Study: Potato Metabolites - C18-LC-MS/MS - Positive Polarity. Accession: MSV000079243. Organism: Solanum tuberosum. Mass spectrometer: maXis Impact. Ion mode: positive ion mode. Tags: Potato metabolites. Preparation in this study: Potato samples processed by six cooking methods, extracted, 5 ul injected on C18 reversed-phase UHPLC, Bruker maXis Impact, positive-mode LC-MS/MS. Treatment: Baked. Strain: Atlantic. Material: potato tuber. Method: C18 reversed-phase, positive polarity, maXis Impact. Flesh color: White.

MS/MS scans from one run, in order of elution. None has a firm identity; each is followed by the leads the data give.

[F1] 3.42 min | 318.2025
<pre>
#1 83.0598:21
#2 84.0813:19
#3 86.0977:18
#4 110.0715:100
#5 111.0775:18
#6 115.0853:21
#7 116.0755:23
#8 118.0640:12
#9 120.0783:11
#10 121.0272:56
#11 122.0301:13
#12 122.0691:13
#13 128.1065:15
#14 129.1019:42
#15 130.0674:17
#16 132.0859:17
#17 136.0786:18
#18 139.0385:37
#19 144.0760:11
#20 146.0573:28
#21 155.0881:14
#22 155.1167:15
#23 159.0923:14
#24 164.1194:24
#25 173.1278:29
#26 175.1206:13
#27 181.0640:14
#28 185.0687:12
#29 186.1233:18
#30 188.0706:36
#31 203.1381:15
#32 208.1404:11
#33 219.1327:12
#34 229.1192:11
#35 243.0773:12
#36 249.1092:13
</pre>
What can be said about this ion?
By mass alone: 115.0853 C5H11N2O+, 86.0977 C5H12N+, 84.0813 C5H10N+.

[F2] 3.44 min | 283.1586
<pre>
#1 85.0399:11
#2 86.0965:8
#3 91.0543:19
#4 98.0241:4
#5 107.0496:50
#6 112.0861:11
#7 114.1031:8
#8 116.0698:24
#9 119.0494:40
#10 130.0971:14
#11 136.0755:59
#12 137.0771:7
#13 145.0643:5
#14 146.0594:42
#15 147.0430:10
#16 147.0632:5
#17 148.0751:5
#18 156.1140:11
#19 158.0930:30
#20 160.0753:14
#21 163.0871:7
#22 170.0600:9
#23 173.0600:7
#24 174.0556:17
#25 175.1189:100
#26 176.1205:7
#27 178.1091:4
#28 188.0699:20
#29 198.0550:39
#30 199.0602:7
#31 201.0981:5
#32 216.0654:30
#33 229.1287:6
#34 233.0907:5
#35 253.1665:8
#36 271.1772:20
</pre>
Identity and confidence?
By mass alone: 116.0698 C5H10NO2+, 91.0543 C7H7+, 86.0965 C5H12N+, 85.0399 C3H5N2O+.

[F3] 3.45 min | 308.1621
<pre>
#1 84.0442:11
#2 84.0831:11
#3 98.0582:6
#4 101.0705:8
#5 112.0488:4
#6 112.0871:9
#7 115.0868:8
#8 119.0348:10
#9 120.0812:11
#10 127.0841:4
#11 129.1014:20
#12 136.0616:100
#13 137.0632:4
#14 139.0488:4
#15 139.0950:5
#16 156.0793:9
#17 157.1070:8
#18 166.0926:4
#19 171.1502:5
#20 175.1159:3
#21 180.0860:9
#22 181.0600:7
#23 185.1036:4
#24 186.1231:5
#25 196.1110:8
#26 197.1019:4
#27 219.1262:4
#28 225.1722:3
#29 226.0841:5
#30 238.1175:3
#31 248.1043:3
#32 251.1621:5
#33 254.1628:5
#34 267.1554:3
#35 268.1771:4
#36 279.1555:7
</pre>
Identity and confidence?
Formula candidates: C15H22N3O4+ 0.10. By mass alone: 171.1502 C9H19N2O+, 115.0868 C5H11N2O+, 101.0705 C4H9N2O+, 84.0442 C4H6NO+.

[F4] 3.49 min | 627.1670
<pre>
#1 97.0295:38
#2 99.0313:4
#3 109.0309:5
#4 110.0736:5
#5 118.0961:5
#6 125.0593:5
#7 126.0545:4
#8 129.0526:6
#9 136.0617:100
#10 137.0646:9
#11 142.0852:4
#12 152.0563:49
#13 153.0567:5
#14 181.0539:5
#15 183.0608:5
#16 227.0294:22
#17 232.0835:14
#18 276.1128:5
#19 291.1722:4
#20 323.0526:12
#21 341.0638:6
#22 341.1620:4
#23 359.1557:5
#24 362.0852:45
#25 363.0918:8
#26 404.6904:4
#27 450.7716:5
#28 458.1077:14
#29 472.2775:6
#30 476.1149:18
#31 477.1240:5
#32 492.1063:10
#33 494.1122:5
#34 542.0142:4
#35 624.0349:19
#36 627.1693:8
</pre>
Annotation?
Peaks explained: 492.1063 C18H19N7O8P+, 126.0545 C6H8NO2+, 97.0295 C5H5O2+. Ion formula probably C21H28N10O11P+.
Structure candidates for C21H27N10O11P [M+H]+, most likely first: 21% COC1C(CO)OC(n2cnc3c(=O)[nH]c(N)nc32)C1OP(=O)(O)OCC1OC(n2cnc3c(N)ncnc32)C(O)C1O | 7% CCOC1C(COP(=O)(O)OC2C(O)C(O)OC2n2cnc3c(=O)[nH]c(N)nc32)OC(n2cnc3c(N)ncnc32)C1O | 6% CCOC1C(COP(=O)(O)OC2C(O)OC(n3cnc4c(=O)[nH]c(N)nc43)C2O)OC(n2cnc3c(N)ncnc32)C1O | 6% CCOC1C(COP(=O)(O)OC2C(O)C(O)OC2n2cnc3c(=O)[nH]c(N)nc32)OC(n2cnc3cnc(N)nc32)C1O | 4% COC1C(CO)OCC1(OP(=O)(O)OCC1OC(n2cnc3c(N)ncnc32)C(O)C1O)n1cnc2c(=O)[nH]c(N)nc21 | 56% something else

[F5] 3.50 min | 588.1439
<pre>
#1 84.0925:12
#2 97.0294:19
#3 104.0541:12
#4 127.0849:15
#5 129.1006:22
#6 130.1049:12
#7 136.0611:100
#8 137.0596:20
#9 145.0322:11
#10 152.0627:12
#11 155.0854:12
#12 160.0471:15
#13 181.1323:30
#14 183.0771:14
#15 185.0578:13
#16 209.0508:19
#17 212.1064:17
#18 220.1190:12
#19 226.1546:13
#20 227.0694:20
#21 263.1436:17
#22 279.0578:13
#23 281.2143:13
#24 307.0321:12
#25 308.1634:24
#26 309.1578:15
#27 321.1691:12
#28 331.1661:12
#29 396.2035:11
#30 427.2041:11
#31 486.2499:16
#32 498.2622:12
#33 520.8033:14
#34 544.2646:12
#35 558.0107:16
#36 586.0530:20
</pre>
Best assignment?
By mass alone: 155.0854 C12H11+, 97.0294 C5H5O2+.

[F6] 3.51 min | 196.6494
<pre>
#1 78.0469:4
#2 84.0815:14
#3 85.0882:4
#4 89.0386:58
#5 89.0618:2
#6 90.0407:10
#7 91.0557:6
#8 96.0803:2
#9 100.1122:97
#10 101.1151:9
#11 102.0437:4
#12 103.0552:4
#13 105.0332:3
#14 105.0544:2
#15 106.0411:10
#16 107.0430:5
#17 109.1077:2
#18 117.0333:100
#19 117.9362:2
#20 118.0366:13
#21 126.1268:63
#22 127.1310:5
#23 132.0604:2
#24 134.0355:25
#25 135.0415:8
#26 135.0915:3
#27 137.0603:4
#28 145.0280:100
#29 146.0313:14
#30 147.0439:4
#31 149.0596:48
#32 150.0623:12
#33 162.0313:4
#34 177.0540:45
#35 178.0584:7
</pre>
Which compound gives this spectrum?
Not annotated.

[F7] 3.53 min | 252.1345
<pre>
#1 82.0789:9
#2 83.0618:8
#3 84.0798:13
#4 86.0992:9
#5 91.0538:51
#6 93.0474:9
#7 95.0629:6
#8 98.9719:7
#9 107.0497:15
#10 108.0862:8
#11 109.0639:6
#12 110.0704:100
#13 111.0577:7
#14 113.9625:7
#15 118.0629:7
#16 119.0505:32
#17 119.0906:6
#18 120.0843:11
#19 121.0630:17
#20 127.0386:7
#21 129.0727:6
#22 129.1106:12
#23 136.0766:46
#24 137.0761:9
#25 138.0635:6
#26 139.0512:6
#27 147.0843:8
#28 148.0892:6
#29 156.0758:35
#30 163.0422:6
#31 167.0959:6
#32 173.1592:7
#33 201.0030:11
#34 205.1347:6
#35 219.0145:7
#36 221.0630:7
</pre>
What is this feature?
Ion formula probably C12H18N3O3+. This ion alone may not settle the call.

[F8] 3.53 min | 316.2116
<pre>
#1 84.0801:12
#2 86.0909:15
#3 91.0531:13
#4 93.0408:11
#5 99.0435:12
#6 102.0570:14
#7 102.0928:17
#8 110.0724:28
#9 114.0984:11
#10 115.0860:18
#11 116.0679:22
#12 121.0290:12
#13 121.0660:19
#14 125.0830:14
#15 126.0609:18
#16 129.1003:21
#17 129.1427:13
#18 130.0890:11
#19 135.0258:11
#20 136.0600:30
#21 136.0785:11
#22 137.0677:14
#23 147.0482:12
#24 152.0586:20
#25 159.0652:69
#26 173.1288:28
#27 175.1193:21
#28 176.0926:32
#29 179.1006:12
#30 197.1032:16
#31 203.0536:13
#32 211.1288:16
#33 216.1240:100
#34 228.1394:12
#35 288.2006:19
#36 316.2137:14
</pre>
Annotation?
Ion formula probably C16H30NO5+. The call may need more than this one scan.
Structure candidates for C16H29NO5 [M+H]+, most likely first: 11% COC(=O)CCC(=O)OCCN1C(C)(C)CC(O)CC1(C)C | 89% something else
